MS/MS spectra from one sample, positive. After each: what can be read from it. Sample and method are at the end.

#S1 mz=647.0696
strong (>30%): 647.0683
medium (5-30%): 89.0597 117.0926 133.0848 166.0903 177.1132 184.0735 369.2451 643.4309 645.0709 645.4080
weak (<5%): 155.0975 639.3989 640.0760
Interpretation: By mass alone: 89.0597 C4H9O2+. Possible markers: 89.0597 (polyethylene glycol unit). RT = 433 s

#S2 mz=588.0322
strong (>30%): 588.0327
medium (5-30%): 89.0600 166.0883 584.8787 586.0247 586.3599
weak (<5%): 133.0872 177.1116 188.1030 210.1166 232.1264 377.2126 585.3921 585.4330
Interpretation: By mass alone: 89.0600 C4H9O2+. Possible markers: 89.0600 (polyethylene glycol unit). RT = 436 s

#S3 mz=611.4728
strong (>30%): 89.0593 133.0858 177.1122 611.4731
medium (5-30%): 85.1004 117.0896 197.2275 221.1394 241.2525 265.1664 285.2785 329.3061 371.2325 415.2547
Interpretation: Likely CCCCCCCCCCCCCCOCCOCCOCCOCCOCCOCCOCCOCCOCCO or a close isomer (C32H66O10, [M+H]+). RT = 424 s.
Fragment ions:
  611.4731 C32H67O10+ precursor
  415.2547 C18H39O10+
  285.2785 C18H37O2+
  241.2525 C16H33O+
  177.1122 C8H17O4+
  133.0858 C6H13O3+
  89.0593 C4H9O2+
  85.1004 C6H13+
Ranked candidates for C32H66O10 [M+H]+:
  CCCCCCCCCCCCCCOCCOCCOCCOCCOCCOCCOCCOCCOCCO (72%)
  not listed (28%)

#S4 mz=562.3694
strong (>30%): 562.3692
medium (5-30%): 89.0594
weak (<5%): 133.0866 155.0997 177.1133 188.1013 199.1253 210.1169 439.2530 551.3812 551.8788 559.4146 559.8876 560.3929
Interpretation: By mass alone: 89.0594 C4H9O2+. Possible markers: 89.0594 (polyethylene glycol unit). RT = 450 s

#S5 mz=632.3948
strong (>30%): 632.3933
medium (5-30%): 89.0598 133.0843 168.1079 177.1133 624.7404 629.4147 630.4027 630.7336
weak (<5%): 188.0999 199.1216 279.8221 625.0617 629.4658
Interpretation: By mass alone: 89.0598 C4H9O2+. Possible markers: 89.0598 (polyethylene glycol unit). RT = 433 s

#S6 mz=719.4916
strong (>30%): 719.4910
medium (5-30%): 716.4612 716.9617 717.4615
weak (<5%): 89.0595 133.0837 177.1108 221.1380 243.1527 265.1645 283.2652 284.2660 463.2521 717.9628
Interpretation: Best ion formula, uncertain: C36H72NaO12+. RT = 440 s

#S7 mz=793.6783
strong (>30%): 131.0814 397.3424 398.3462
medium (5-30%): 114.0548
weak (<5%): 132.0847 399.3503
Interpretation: Best ion formula, uncertain: C46H89N4O6+. This ion alone may not settle the call. RT = 440 s.
Fragment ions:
  397.3424 C23H45N2O3+
  131.0814 C5H11N2O2+
  114.0548 C5H8NO2+

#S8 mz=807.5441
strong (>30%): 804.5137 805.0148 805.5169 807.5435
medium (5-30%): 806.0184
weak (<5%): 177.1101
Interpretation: Best ion formula, uncertain: C40H80NaO14+. This ion alone may not settle the call. RT = 437 s

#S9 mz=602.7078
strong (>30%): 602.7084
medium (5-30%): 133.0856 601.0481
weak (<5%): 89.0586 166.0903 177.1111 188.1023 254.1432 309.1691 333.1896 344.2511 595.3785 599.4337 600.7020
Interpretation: By mass alone: 133.0856 C6H13O3+. Possible markers: 133.0856 (polyethylene glycol unit). RT = 435 s

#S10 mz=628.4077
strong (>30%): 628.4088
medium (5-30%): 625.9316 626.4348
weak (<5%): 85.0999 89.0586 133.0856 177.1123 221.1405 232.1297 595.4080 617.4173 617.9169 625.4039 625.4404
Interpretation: Best ion formula, uncertain: C30H62NO10S+. A better scan would help confirm this. RT = 448 s

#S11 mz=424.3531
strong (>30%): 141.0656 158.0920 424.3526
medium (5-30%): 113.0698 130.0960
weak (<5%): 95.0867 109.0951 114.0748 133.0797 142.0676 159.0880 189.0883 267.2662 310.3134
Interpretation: Composition C24H46N3O3+; not identified further. A better scan would help confirm this. RT = 436 s.
Fragment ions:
  424.3526 C24H46N3O3+ precursor
  158.0920 C6H12N3O2+
  141.0656 C6H9N2O2+
  113.0698 C5H9N2O+

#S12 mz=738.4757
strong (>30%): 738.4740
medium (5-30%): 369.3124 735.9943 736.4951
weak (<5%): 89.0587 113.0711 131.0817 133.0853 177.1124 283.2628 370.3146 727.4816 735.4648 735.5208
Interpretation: By mass alone: 131.0817 C5H11N2O2+, 113.0711 C5H9N2O+. RT = 441 s

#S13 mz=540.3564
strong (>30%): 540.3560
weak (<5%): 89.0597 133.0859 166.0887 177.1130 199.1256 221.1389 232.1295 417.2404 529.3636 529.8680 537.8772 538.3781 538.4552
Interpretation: By mass alone: 133.0859 C6H13O3+, 89.0597 C4H9O2+. Possible markers: 133.0859 (polyethylene glycol unit), 89.0597 (polyethylene glycol unit). RT = 450 s

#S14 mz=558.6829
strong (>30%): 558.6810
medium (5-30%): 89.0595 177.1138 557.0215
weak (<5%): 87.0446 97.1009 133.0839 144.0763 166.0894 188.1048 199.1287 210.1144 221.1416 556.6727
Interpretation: By mass alone: 144.0763 C5H10N3O2+, 97.1009 C7H13+, 89.0595 C4H9O2+, 87.0446 C4H7O2+. Possible markers: 89.0595 (polyethylene glycol unit). RT = 437 s

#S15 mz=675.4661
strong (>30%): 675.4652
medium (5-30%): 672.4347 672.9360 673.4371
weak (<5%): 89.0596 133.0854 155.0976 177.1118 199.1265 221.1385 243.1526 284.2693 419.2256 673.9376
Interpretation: Best ion formula, uncertain: C34H68NaO11+. RT = 441 s

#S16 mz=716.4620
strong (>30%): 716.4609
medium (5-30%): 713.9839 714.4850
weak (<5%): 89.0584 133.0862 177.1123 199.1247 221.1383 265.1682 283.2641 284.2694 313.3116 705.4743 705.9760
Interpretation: Best ion formula, uncertain: C34H70NO12S+. A better scan would help confirm this. RT = 442 s

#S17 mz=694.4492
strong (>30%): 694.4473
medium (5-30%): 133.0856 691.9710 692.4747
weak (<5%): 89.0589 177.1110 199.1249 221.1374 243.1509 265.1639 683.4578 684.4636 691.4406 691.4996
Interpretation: By mass alone: 133.0856 C6H13O3+, 89.0589 C4H9O2+. Possible markers: 133.0856 (polyethylene glycol unit), 89.0589 (polyethylene glycol unit). RT = 444 s

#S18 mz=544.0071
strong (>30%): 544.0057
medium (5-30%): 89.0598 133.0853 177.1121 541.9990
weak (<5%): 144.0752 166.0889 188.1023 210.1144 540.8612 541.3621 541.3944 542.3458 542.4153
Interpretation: By mass alone: 89.0598 C4H9O2+. Possible markers: 89.0598 (polyethylene glycol unit). RT = 438 s

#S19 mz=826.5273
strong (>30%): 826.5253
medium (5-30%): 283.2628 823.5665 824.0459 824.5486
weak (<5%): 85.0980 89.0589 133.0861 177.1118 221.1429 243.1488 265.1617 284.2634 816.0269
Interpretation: By mass alone: 133.0861 C6H13O3+, 89.0589 C4H9O2+. Possible markers: 133.0861 (polyethylene glycol unit), 89.0589 (polyethylene glycol unit). RT = 436 s

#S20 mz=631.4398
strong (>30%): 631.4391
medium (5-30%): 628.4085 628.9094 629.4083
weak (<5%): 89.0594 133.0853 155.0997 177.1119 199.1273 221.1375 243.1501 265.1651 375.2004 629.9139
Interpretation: Best ion formula, uncertain: C32H64NaO10+. RT = 444 s

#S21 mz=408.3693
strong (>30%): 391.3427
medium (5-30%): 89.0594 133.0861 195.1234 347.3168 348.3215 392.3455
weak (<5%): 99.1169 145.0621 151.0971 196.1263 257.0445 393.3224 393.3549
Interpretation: [M+NH4]+ of C22H46O5; a weak lead is 2-[2-[2-(2-tetradecoxyethoxy)ethoxy]ethoxy]ethanol, CCCCCCCCCCCCCCOCCOCCOCCOCCO or something close to it. RT = 432 s.
Fragment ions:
  391.3427 C22H47O5+
  195.1234 C8H19O5+
  151.0971 C6H15O4+
Ranked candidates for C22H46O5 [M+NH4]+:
  2-[2-[2-(2-tetradecoxyethoxy)ethoxy]ethoxy]ethanol, CCCCCCCCCCCCCCOCCOCCOCCOCCO (61%)
  not listed (39%)

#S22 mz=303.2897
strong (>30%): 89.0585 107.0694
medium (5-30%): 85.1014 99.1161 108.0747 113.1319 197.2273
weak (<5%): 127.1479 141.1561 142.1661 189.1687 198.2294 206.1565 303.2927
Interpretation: Best ion formula, uncertain: C18H39O3+. A better scan would help confirm this. RT = 432 s.
Fragment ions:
  113.1319 C8H17+
  107.0694 C4H11O3+
  99.1161 C7H15+
  85.1014 C6H13+
Ranked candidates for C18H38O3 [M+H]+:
  2-(2-tetradecoxyethoxy)ethanol, CCCCCCCCCCCCCCOCCOCCO (10%)
  2-methoxy-3-tetradecoxypropan-1-ol, CCCCCCCCCCCCCCOCC(CO)OC (6%)
  2-(2-tetradecan-4-yloxyethoxy)ethanol, CCCCCCCCCCC(CCC)OCCOCCO (5%)
  2-(2-tetradecan-7-yloxyethoxy)ethanol, CCCCCCCC(CCCCCC)OCCOCCO (3%)
  2-[2-(8-ethyldodecan-6-yloxy)ethoxy]ethanol, CCCCCC(CC(CC)CCCC)OCCOCCO (3%)
  not listed (73%)

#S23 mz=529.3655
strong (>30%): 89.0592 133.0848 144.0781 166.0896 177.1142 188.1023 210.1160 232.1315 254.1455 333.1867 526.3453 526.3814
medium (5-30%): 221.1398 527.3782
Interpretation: By mass alone: 89.0592 C4H9O2+. Possible markers: 89.0592 (polyethylene glycol unit). RT = 450 s

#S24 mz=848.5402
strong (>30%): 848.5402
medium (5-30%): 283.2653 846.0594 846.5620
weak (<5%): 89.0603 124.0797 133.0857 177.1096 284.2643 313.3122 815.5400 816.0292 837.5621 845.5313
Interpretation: By mass alone: 133.0857 C6H13O3+, 89.0603 C4H9O2+. Possible markers: 133.0857 (polyethylene glycol unit). RT = 436 s

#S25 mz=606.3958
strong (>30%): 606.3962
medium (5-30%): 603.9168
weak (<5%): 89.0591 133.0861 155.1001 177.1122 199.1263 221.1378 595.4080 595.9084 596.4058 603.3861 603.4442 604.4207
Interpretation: By mass alone: 133.0861 C6H13O3+, 89.0591 C4H9O2+. Possible markers: 133.0861 (polyethylene glycol unit), 89.0591 (polyethylene glycol unit). RT = 448 s

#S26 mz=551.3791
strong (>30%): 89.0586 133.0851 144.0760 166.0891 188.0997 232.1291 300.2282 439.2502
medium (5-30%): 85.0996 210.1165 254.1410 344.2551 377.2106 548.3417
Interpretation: By mass alone: 144.0760 C5H10N3O2+. RT = 449 s

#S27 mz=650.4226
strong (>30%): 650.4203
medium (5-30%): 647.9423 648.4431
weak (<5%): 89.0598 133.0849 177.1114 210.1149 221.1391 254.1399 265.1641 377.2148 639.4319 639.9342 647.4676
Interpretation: By mass alone: 89.0598 C4H9O2+. Possible markers: 89.0598 (polyethylene glycol unit). RT = 446 s

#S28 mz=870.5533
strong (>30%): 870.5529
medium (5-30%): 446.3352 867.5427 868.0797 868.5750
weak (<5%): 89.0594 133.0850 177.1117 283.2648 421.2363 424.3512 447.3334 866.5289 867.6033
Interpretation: By mass alone: 89.0594 C4H9O2+. Possible markers: 89.0594 (polyethylene glycol unit). RT = 435 s

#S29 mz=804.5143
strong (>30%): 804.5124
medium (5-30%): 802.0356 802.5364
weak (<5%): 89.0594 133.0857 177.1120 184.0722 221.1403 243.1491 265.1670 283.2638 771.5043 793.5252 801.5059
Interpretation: By mass alone: 133.0857 C6H13O3+, 89.0594 C4H9O2+. RT = 438 s
